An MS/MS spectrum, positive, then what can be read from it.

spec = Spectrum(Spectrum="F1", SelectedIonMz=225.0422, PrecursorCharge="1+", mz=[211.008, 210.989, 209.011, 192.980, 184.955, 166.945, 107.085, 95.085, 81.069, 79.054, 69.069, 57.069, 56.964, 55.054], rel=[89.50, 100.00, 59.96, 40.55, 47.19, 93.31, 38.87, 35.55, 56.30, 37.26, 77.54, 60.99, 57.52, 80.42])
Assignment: Fragments with one fitting formula: 81.069 C6H9+, 79.054 C6H7+, 69.069 C5H9+, 57.069 C4H9+, 55.054 C4H7+. Formula: undetermined. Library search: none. Eluted at 20.9 min.

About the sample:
Source: Homo sapiens
Instrument: Orbitrap Fusion Lumos
Method: C18 HSS T3, positive mode
Group: suite 2 material C
Material: plasma (NIST RM 8231 suite)
Extract: cold ethanol protein precipitation
Title: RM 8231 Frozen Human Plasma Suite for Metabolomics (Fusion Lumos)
